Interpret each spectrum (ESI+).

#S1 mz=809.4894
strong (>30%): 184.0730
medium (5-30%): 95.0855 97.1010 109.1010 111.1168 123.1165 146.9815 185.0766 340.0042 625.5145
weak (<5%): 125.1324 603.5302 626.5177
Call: Low-mass fragments fit 109.1010 C8H13+, 97.1010 C7H13+, 95.0855 C7H11+. No confident formula. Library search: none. Retention time: 62.3 min.

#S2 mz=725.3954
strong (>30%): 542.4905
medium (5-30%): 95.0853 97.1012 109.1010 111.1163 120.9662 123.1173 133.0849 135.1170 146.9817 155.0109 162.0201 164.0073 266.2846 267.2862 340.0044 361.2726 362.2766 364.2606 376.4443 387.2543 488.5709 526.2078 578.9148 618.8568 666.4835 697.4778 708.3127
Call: Low-mass fragments fit 123.1173 C9H15+, 109.1010 C8H13+, 95.0853 C7H11+. No confident formula. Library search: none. Retention time: 62.3 min.

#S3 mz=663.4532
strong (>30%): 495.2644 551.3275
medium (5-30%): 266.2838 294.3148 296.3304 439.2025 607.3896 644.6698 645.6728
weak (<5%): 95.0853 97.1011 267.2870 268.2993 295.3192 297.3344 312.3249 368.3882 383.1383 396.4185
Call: Mass differences fit C4H8 to 607.3896. [M+H]+ of C42H63O4P; probably Tris(2,4-di-tert-butylphenyl)phosphate, CC(C)(C)c1ccc(OP(=O)(Oc2ccc(C(C)(C)C)cc2C(C)(C)C)Oc2ccc(C(C)(C)C)cc2C(C)(C)C)c(C(C)(C)C)c1 or a near isomer. Retention time: 62.7 min.
Candidates for C42H63O4P [M+H]+, with the chance of each: 0.42 Tris(2,4-di-tert-butylphenyl)phosphate, CC(C)(C)c1ccc(OP(=O)(Oc2ccc(C(C)(C)C)cc2C(C)(C)C)Oc2ccc(C(C)(C)C)cc2C(C)(C)C)c(C(C)(C)C)c1; 0.04 tris(3,5-ditert-butylphenyl) phosphate, CC(C)(C)c1cc(OP(=O)(Oc2cc(C(C)(C)C)cc(C(C)(C)C)c2)Oc2cc(C(C)(C)C)cc(C(C)(C)C)c2)cc(C(C)(C)C)c1; 0.54 something else

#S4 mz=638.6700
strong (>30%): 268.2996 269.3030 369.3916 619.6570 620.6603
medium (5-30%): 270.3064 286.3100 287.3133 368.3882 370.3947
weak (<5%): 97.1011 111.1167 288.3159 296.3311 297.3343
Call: Reads as inorganic or metal-containing ion. A better scan would help confirm this. Retention time: 62.9 min.

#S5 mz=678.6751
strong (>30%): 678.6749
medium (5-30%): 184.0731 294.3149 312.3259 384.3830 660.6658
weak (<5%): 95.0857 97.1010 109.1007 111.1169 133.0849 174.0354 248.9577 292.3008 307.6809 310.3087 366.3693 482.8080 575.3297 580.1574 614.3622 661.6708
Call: Mass differences fit H2O to 660.6658. Low-mass fragments fit 111.1169 C8H15+, 109.1007 C8H13+, 97.1010 C7H13+. No confident formula. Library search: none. Retention time: 63.1 min.

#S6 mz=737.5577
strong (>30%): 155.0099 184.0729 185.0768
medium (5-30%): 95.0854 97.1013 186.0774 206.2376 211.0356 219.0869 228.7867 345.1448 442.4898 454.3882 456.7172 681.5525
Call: Likely the lipid SM 37:5;O2 (C42H77N2O6P, [M+H]+). Retention time: 63.1 min.

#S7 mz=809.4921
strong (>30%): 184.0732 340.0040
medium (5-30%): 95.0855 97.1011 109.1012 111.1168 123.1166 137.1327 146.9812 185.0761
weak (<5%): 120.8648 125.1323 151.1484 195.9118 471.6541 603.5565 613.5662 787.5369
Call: Low-mass fragments fit 109.1012 C8H13+, 97.1011 C7H13+, 95.0855 C7H11+. No confident formula. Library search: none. Retention time: 63.3 min.

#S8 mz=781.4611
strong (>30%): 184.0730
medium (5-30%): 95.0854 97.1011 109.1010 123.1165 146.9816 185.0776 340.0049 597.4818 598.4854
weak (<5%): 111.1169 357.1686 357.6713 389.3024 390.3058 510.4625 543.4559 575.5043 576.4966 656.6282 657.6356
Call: Low-mass fragments fit 109.1010 C8H13+, 97.1011 C7H13+, 95.0854 C7H11+. No confident formula. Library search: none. Retention time: 63.3 min.

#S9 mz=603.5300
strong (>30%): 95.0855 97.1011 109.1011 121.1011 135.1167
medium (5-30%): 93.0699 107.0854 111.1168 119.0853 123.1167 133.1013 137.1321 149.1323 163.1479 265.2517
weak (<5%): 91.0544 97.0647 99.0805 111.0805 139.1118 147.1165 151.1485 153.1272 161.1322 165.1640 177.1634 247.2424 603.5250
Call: Likely formula C39H72O5 ([M+H-H2O]+, ion C39H71O4+). Retention time: 63.6 min.

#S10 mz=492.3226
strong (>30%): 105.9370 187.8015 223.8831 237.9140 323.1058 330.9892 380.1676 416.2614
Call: Ion formula probably C28H47NO4P+. Another ion of the same compound would help confirm this. Retention time: 63.8 min.

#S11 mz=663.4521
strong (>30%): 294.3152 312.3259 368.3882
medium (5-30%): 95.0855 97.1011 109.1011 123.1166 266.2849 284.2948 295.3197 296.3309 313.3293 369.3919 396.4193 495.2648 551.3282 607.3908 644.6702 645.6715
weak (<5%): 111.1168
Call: Mass differences fit C4H8 to 607.3908. Composition C42H64O4P+; not identified further. A better scan would help confirm this. Retention time: 63.8 min.

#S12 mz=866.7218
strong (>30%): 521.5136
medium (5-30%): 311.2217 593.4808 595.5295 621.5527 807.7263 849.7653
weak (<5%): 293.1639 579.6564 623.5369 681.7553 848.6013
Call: Ion formula probably C55H96NO6+. Retention time: 63.9 min.

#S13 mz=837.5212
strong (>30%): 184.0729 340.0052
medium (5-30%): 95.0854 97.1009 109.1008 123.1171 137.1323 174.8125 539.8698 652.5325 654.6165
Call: Low-mass fragments fit 109.1008 C8H13+, 97.1009 C7H13+, 95.0854 C7H11+. No confident formula. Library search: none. Retention time: 64.3 min.

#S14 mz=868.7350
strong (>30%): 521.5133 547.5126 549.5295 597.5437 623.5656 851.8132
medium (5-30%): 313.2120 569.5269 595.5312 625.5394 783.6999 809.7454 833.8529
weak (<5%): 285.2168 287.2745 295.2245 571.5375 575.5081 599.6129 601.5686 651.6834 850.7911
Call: Ion formula probably C55H98NO6+. Retention time: 64.5 min.

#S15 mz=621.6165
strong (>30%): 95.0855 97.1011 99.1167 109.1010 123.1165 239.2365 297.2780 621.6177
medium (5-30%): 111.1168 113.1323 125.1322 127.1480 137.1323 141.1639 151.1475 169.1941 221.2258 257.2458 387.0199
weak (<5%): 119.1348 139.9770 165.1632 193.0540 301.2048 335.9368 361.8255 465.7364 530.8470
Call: Ion formula probably C41H81O3+. A better scan would help confirm this. Retention time: 64.6 min.

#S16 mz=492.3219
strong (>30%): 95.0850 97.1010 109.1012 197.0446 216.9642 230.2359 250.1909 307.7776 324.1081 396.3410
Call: Ion formula probably C28H47NO4P+. Another ion of the same compound would help confirm this. Retention time: 64.9 min.

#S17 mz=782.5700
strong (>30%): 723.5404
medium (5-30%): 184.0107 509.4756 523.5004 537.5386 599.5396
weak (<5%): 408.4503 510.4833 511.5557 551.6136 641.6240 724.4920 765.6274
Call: Ion formula probably C44H81NO8P+. A better scan would help confirm this. Some main peaks are unassigned, so the spectrum may be mixed. Retention time: 65.0 min.

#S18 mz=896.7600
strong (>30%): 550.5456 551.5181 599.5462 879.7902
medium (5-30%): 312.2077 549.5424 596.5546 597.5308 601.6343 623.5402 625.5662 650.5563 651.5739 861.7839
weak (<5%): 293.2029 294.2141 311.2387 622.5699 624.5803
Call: Ion formula probably C57H100NO6+. The selected precursor is its M+2 isotope peak. Retention time: 65.2 min.

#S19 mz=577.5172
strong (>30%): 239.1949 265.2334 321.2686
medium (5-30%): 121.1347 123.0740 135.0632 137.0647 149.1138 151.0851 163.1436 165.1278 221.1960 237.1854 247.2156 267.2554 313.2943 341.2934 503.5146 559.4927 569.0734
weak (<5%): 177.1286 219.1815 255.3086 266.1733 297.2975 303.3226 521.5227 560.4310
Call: Composition C37H69O4+; not identified further. A better scan would help confirm this. Some main peaks are unassigned, so the spectrum may be mixed. Retention time: 65.3 min.

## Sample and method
Sample origin: Homo sapiens
Acquired on: LTQ Orbitrap Velos
Preparation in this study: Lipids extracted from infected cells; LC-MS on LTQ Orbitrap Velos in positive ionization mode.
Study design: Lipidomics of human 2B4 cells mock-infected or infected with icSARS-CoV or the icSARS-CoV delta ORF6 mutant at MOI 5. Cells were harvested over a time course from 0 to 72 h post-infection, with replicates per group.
Run details: dose: MOI 5; strain: 2B4; time: 48 h post-infection; material: cells; method: lipidomics, positive ionization, LTQ Orbitrap Velos; treatment: icSARS-CoV infection
Title: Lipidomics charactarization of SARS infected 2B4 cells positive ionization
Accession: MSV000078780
